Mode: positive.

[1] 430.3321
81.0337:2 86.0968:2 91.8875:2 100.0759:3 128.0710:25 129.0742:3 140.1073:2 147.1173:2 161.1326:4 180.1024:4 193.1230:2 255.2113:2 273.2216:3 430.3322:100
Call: C27H44NO3+; most likely C27H43NO3 as [M+H]+. No structure assigned. RT = 3.4 min.
Peaks:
m/z 81.0337 C5H5O+
m/z 86.0968 C5H12N+
m/z 100.0759 C5H10NO+
m/z 128.0710 C6H10NO2+
m/z 140.1073 C8H14NO+
m/z 147.1173 C11H15+
m/z 161.1326 C12H17+
m/z 180.1024 C10H14NO2+
m/z 193.1230 C12H17O2+
m/z 255.2113 C19H27+
m/z 273.2216 C19H29O+
m/z 430.3322 C27H44NO3+ precursor

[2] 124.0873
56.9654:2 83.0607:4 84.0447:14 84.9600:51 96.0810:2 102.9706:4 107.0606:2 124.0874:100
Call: Tentative composition C6H10N3+. This spectrum alone may not be enough to confirm it. RT = 3.5 min

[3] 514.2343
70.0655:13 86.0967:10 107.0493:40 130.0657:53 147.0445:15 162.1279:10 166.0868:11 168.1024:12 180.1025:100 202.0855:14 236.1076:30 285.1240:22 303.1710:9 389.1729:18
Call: Tentative composition C30H32N3O5+. A better scan would help confirm this. RT = 3.5 min.
Peaks:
m/z 70.0655 C4H8N+
m/z 86.0967 C5H12N+
m/z 107.0493 C7H7O+
m/z 130.0657 C9H8N+
m/z 147.0445 C9H7O2+
m/z 162.1279 C11H16N+
m/z 166.0868 C9H12NO2+
m/z 168.1024 C9H14NO2+
m/z 180.1025 C10H14NO2+
m/z 236.1076 C16H14NO+
m/z 285.1240 C16H17N2O3+
m/z 303.1710 C17H23N2O3+

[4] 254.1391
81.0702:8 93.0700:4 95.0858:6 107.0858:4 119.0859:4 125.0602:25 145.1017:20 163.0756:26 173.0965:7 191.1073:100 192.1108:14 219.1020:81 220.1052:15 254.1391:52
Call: Likely Ibuprofen carboxy acid, CC(Cc1ccc(C(C)C(=O)O)cc1)C(=O)O (C13H16O4, [M+NH4]+). Class: Phenylpropanoic acids. RT = 3.5 min.
Peaks:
m/z 81.0702 C6H9+
m/z 95.0858 C7H11+
m/z 107.0858 C8H11+
m/z 125.0602 C7H9O2+
m/z 145.1017 C11H13+
m/z 163.0756 C10H11O2+ loss of C3H9NO2
m/z 173.0965 C12H13O+ loss of CH7NO3
m/z 191.1073 C12H15O2+ loss of CH5NO2
m/z 219.1020 C13H15O3+ loss of H2O + NH3
m/z 254.1391 C13H20NO4+ precursor
Possible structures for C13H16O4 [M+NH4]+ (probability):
Ibuprofen carboxy acid, CC(Cc1ccc(C(C)C(=O)O)cc1)C(=O)O: 0.89
not listed: 0.11

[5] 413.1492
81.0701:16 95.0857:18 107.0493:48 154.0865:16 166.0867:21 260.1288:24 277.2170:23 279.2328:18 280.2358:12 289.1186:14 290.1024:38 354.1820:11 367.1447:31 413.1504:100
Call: Mass differences fit CH2O2 to 367.1447. Low-mass fragments fit 154.0865 C8H12NO2+, 107.0493 C7H7O+, 95.0857 C7H11+, 81.0701 C6H9+. Formula candidates: C17H25N4O6S+ (score 0.31, explains 77%). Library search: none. RT = 3.4 min

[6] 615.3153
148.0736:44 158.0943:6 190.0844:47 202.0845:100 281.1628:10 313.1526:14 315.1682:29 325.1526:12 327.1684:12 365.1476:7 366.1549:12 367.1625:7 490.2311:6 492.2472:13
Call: [M+Na]+ of C33H44N4O6; best candidate, uncertain: Urobilinogen, CCC1=C(C)C(Cc2[nH]c(Cc3[nH]c(CC4NC(=O)C(C)=C4CC)c(C)c3CCC(=O)O)c(CCC(=O)O)c2C)NC1=O. Class: Tetrapyrroles and derivatives. RT = 3.4 min.
Peaks:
m/z 148.0736 C7H11NNaO+
m/z 158.0943 C9H13NNa+
m/z 190.0844 C9H13NNaO2+
m/z 202.0845 C10H13NNaO2+
m/z 281.1628 C16H22N2NaO+
m/z 313.1526 C16H22N2NaO3+
m/z 327.1684 C17H24N2NaO3+
m/z 490.2311 C26H33N3NaO5+
m/z 492.2472 C26H35N3NaO5+
Possible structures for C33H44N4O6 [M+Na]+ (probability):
Urobilinogen, CCC1=C(C)C(Cc2[nH]c(Cc3[nH]c(CC4NC(=O)C(C)=C4CC)c(C)c3CCC(=O)O)c(CCC(=O)O)c2C)NC1=O: 0.63
CCC1=C(C)C(Cc2[nH]c(Cc3[nH]c(CC4NC(=O)C(CC)=C4C)c(C)c3CCC(=O)O)c(CCC(=O)O)c2C)NC1=O: 0.04
not listed: 0.33

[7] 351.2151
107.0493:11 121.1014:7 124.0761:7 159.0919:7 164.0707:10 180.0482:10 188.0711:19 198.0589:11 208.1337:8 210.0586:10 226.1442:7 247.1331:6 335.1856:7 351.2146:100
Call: Low-mass fragments fit 159.0919 C10H11N2+, 124.0761 C7H10NO+, 121.1014 C9H13+, 107.0493 C7H7O+. No confident formula. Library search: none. RT = 3.5 min

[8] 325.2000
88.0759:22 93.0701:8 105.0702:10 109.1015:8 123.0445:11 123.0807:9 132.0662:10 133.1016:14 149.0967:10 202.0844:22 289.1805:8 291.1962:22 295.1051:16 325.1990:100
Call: Low-mass fragments fit 149.0967 C10H13O+, 133.1016 C10H13+, 132.0662 C5H10NO3+, 123.0807 C8H11O+, 123.0445 C7H7O2+, 109.1015 C8H13+, 105.0702 C8H9+, 93.0701 C7H9+, 88.0759 C4H10NO+. No confident formula. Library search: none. RT = 3.5 min

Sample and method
Organism: Homo sapiens
Mass spectrometer: Q Exactive
Study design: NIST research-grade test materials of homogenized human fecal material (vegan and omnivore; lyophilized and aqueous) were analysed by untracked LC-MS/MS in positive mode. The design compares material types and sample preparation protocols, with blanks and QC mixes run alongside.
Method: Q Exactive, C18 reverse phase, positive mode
Material: feces
Material form: aqueous
Extract: methanol-water (1:1)
Treatment: omnivore diet
Project: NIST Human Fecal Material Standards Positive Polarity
